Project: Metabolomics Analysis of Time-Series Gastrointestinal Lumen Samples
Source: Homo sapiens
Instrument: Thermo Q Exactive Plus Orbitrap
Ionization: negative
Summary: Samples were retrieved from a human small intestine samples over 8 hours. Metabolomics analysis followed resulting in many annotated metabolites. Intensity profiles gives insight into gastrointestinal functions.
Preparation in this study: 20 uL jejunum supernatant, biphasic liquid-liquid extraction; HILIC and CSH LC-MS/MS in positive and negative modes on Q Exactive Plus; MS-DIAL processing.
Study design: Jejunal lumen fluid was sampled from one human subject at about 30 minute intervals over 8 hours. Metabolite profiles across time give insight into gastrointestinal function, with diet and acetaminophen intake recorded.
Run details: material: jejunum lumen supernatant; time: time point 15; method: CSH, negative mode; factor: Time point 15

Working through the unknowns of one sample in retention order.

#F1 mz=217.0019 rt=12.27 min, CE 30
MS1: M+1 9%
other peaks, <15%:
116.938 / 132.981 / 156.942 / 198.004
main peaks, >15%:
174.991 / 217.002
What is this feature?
Precursor loses C2H2O to 174.991. Formula candidates: C4H11O6P2-, score 0.23. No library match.

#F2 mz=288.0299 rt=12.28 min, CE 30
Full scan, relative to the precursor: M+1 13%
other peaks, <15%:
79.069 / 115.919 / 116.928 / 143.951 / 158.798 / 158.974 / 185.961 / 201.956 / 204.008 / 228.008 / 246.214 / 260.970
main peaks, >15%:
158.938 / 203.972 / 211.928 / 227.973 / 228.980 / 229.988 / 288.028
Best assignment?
Likely inorganic or metal-containing ion. Confidence 0.80.

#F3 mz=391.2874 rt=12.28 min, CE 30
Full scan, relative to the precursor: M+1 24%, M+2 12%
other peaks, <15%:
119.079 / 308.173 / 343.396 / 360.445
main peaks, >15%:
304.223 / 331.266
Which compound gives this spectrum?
Precursor loses C2H4O2 to 331.266. Formula candidates: C21H43O4S-, score 0.16. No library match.

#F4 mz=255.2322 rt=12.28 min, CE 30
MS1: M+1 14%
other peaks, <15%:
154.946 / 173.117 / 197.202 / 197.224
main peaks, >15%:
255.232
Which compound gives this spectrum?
The ion is C16H31O2-.

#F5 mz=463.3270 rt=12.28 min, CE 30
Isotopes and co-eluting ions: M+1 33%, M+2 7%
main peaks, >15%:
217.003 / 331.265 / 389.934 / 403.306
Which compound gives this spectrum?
Ion formula probably C24H47O8-. A better scan would help confirm this. Much of the strong signal is not assigned to this ion.

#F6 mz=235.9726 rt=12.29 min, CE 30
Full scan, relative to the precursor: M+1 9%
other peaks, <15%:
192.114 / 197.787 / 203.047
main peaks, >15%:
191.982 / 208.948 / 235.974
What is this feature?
Likely inorganic or metal-containing ion. Confidence 0.80.

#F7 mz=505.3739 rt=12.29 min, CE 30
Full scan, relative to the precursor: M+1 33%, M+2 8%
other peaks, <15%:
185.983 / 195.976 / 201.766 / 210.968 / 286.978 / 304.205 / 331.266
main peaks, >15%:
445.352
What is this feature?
Ion formula probably C27H53O8-. A better scan would help confirm this. Confidence 0.86.
Assigned peaks: 445.352 C25H49O6- (C2H4O2 lost)

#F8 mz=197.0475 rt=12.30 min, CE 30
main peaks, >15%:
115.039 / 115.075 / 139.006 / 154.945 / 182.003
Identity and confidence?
Formula candidates: C6H13O5S-, score 0.49. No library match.

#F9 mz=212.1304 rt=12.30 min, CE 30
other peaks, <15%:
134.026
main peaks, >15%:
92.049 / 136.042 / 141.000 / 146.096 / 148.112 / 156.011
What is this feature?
No confident formula. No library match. The spectrum may be mixed.

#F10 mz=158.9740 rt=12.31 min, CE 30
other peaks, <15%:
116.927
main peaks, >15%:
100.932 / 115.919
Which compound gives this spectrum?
Likely inorganic or metal-containing ion. Confidence 0.80.

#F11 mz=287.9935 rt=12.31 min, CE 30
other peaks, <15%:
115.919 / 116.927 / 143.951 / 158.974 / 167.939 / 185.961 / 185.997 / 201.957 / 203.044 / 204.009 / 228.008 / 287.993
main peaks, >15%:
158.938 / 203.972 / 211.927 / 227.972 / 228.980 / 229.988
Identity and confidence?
Likely inorganic or metal-containing ion. Confidence 0.80. The spectrum may be mixed.

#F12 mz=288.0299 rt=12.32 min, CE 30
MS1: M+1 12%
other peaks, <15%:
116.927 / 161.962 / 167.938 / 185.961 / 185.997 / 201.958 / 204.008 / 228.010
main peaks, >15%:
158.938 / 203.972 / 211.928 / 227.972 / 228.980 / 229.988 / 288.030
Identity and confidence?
Likely inorganic or metal-containing ion. Confidence 0.80.

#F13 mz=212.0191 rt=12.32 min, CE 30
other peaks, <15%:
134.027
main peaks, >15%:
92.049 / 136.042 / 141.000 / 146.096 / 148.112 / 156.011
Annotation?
No confident formula. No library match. The spectrum may be mixed.

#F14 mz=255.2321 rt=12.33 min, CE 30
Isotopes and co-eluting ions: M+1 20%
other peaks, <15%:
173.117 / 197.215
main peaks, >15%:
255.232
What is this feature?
The ion is C16H31O2-. A better scan would help confirm this.

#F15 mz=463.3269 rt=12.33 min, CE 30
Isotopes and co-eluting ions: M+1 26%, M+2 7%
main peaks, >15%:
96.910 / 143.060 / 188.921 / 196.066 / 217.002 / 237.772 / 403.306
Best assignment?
Ion formula probably C24H47O8-. A better scan would help confirm this. Much of the strong signal is not assigned to this ion.

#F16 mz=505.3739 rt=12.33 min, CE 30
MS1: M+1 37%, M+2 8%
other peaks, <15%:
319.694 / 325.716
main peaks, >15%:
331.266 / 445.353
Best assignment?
Ion formula probably C27H53O8-. Confidence 0.88.
Assigned peaks: 445.353 C25H49O6- (C2H4O2 lost)

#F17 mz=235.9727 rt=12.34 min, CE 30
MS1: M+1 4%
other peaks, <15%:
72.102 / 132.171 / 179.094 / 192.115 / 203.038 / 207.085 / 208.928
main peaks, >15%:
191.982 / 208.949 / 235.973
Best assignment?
Likely inorganic or metal-containing ion. Confidence 0.80.

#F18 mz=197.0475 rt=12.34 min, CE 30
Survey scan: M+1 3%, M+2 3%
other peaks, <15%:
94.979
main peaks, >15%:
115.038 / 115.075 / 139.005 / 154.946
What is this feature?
Formula candidates: C6H13O5S-, score 0.73. If right, neutral C6H14O5S, [M-H]-. If C6H13O5S-: fragment formulas: 139.005 C3H7O4S-, 115.075 C6H11O2-, 115.038 C5H7O3-, 94.979 CH3O3S-. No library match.

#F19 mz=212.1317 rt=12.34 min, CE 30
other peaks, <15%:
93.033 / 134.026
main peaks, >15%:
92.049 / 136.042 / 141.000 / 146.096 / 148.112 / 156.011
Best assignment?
No confident formula. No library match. The spectrum may be mixed.
